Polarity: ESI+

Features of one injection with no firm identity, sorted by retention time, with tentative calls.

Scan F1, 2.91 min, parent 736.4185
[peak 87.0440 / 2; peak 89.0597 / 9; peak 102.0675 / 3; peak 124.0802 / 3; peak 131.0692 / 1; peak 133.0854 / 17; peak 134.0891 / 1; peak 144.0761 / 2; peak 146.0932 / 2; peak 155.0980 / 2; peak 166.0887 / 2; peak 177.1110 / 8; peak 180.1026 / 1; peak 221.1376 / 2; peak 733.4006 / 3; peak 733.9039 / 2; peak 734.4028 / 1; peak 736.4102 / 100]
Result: By mass alone: 89.0597 C4H9O2+, 87.0440 C4H7O2+.

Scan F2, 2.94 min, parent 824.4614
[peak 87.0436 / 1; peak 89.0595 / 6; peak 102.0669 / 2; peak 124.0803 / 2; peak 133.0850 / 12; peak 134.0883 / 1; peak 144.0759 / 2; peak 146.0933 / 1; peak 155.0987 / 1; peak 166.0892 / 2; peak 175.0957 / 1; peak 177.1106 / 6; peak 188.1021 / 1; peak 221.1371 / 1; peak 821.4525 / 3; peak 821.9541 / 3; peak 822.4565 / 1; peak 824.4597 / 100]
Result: By mass alone: 144.0759 C5H10N3O2+, 89.0595 C4H9O2+, 87.0436 C4H7O2+.

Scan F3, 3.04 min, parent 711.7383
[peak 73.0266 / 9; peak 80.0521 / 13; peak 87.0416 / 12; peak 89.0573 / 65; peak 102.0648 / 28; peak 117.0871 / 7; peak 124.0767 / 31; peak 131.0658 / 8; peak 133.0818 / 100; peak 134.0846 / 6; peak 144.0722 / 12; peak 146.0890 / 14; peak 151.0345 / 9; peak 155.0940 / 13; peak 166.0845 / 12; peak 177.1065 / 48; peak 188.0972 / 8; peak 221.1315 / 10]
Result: By mass alone: 124.0767 C7H10NO+, 102.0648 C3H8N3O+.

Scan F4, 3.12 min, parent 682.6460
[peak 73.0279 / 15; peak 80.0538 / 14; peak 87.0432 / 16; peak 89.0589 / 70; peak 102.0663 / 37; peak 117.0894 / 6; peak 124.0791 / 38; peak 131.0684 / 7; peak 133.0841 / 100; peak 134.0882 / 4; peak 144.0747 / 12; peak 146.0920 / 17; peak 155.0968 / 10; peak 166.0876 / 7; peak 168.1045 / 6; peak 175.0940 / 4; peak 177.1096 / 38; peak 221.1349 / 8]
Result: By mass alone: 89.0589 C4H9O2+, 87.0432 C4H7O2+, 73.0279 C3H5O2+.

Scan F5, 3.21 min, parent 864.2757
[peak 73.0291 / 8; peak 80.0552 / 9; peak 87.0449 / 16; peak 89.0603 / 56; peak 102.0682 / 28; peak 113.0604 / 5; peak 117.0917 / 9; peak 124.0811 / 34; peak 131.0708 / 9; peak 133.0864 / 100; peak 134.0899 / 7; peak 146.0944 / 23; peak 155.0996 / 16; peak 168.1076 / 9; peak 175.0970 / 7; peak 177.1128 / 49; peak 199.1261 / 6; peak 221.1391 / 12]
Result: By mass alone: 89.0603 C4H9O2+, 87.0449 C4H7O2+, 73.0291 C3H5O2+.

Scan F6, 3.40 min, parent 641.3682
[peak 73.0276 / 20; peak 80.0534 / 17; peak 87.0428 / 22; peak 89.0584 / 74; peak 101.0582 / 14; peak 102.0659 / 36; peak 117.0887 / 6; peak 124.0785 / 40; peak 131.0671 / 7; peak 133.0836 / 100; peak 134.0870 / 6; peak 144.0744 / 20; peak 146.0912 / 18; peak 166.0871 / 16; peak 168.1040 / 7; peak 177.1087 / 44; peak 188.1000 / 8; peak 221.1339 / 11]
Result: By mass alone: 146.0912 C5H12N3O2+, 89.0584 C4H9O2+, 87.0428 C4H7O2+, 73.0276 C3H5O2+.

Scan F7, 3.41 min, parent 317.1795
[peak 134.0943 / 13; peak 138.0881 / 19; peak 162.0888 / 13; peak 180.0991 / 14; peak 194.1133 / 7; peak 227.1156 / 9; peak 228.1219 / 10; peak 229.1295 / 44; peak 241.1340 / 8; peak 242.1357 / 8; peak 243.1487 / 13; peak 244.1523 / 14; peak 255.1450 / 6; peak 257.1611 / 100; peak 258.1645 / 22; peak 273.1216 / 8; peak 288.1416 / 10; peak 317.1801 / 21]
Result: Ranked ion formulas (unconfirmed): C13H25N4O5+ 0.25.

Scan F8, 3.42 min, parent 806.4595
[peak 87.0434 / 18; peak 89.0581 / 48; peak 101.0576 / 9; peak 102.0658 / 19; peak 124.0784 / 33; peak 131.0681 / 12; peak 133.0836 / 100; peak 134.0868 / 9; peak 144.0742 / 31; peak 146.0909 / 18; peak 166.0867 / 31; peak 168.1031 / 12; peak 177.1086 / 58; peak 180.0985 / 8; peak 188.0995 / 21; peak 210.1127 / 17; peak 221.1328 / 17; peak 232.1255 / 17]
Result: By mass alone: 87.0434 C4H7O2+.

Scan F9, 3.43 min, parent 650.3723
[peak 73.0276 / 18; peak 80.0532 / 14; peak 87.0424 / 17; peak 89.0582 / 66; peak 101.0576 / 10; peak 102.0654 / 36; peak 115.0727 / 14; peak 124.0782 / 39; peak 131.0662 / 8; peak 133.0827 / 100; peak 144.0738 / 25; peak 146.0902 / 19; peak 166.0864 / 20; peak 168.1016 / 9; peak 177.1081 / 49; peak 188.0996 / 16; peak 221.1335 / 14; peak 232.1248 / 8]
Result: By mass alone: 102.0654 C3H8N3O+, 73.0276 C3H5O2+.

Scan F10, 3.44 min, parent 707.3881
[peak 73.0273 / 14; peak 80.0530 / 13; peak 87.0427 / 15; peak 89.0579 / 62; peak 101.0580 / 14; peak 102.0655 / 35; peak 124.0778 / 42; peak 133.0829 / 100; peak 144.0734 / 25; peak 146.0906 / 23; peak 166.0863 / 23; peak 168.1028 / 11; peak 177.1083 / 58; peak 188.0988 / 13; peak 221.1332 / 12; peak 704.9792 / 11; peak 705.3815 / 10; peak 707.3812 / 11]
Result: By mass alone: 87.0427 C4H7O2+, 73.0273 C3H5O2+.

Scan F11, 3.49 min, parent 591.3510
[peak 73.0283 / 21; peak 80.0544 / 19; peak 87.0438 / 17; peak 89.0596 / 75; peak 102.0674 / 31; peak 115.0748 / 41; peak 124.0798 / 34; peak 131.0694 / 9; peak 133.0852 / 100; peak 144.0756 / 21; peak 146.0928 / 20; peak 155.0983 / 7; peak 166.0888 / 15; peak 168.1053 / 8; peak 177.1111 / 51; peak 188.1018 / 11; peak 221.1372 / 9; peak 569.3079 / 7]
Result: By mass alone: 144.0756 C5H10N3O2+, 89.0596 C4H9O2+, 87.0438 C4H7O2+, 73.0283 C3H5O2+.

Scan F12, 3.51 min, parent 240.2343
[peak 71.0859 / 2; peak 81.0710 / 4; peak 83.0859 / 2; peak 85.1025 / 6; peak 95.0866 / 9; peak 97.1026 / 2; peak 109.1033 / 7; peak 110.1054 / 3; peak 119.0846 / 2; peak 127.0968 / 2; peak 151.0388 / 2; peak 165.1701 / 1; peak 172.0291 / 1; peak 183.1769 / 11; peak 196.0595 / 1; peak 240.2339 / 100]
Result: Composition C15H30NO+; not identified further. A better scan would help confirm this.

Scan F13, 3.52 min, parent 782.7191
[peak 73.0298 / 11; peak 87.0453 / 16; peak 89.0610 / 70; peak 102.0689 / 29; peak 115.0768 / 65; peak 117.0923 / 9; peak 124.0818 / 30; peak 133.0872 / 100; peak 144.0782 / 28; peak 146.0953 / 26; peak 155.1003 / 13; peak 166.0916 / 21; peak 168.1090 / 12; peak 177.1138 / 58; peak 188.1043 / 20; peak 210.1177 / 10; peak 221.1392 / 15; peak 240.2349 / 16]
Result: By mass alone: 117.0923 C6H13O2+, 89.0610 C4H9O2+, 87.0453 C4H7O2+, 73.0298 C3H5O2+.

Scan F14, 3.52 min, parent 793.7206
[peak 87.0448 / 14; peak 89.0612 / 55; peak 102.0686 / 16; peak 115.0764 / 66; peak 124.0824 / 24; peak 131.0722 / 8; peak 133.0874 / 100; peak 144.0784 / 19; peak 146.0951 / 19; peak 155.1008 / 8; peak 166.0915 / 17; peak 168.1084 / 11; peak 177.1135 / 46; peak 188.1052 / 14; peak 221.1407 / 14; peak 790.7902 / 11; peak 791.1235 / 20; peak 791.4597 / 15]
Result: By mass alone: 115.0764 C6H11O2+, 87.0448 C4H7O2+.

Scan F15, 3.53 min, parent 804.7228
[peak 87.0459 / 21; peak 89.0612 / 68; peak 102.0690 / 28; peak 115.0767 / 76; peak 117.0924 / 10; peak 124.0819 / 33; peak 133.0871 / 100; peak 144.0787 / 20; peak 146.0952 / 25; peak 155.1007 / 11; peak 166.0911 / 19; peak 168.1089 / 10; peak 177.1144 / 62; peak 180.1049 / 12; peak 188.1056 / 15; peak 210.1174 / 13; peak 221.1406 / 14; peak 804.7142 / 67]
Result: By mass alone: 117.0924 C6H13O2+, 115.0767 C6H11O2+.

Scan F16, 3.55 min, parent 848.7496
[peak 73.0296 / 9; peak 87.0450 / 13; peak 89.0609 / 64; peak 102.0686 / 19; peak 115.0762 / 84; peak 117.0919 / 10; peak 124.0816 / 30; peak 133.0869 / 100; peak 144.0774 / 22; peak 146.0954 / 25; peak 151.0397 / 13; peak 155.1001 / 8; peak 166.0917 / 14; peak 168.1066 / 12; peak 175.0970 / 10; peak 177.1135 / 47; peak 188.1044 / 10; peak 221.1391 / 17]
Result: By mass alone: 117.0919 C6H13O2+, 89.0609 C4H9O2+, 87.0450 C4H7O2+, 73.0296 C3H5O2+.

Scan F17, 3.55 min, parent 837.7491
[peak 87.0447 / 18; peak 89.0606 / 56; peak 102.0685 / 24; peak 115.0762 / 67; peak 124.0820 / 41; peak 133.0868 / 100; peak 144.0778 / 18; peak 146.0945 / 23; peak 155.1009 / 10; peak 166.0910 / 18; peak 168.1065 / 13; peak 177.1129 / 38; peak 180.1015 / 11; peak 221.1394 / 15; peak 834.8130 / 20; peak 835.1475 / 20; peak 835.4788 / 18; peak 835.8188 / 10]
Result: By mass alone: 89.0606 C4H9O2+, 87.0447 C4H7O2+.

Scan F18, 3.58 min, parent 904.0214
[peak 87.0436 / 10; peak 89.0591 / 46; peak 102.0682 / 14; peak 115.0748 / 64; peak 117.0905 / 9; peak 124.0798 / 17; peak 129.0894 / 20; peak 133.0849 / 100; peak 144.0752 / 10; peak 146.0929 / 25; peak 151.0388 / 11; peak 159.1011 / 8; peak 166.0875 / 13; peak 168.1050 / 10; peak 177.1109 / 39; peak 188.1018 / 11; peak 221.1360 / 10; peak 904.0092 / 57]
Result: By mass alone: 89.0591 C4H9O2+, 87.0436 C4H7O2+.

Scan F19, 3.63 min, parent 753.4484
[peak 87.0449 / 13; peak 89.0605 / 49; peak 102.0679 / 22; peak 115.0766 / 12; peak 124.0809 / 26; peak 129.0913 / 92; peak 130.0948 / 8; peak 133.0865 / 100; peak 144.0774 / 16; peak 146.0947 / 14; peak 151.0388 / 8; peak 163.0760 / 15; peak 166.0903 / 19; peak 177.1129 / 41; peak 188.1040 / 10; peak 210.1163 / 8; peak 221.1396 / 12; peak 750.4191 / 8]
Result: By mass alone: 115.0766 C6H11O2+, 89.0605 C4H9O2+, 87.0449 C4H7O2+.

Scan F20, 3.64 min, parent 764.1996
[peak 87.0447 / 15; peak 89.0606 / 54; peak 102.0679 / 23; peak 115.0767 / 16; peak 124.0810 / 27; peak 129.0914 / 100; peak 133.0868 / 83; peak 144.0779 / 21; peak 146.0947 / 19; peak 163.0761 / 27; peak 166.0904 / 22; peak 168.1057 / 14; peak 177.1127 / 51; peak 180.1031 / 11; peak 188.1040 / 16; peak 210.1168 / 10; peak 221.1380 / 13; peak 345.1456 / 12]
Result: By mass alone: 115.0767 C6H11O2+, 89.0606 C4H9O2+, 87.0447 C4H7O2+.

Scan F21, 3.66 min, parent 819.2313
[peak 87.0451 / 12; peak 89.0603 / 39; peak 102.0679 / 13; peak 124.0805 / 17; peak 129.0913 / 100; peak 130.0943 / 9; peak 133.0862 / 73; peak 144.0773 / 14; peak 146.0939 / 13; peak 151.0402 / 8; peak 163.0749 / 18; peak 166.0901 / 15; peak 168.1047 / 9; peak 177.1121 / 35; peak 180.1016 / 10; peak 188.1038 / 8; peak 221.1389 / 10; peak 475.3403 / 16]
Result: By mass alone: 89.0603 C4H9O2+, 87.0451 C4H7O2+.

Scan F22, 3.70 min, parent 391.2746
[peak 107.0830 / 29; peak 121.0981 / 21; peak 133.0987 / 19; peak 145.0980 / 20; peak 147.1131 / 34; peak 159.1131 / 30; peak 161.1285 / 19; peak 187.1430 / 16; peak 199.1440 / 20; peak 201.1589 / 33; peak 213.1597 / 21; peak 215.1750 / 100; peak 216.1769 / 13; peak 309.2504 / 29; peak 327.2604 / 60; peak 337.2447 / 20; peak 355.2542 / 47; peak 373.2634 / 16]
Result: Losses from the precursor: H2O to 373.2634, 2 H2O to 355.2542, 3 H2O to 337.2447, CH2O2 + H2O to 327.2604.

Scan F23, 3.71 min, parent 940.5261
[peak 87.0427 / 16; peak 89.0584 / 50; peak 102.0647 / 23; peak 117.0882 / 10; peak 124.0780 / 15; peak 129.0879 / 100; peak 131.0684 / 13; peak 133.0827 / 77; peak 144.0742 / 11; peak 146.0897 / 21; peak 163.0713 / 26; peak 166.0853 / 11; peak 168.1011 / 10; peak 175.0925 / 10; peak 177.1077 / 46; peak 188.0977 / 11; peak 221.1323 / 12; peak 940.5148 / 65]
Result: By mass alone: 89.0584 C4H9O2+, 87.0427 C4H7O2+.

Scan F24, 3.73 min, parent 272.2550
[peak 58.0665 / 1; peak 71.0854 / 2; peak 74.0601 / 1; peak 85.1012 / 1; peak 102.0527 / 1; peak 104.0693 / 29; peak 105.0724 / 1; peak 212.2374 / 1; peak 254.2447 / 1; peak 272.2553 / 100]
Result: By mass alone: 104.0693 C4H10NO2+, 71.0854 C5H11+.

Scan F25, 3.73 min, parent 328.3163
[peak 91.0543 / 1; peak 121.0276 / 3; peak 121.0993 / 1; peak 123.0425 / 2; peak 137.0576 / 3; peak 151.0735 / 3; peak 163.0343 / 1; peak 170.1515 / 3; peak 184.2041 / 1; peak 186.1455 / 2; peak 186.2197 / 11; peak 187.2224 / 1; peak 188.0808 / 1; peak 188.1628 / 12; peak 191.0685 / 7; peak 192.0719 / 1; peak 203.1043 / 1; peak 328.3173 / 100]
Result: By mass alone: 91.0543 C7H7+.
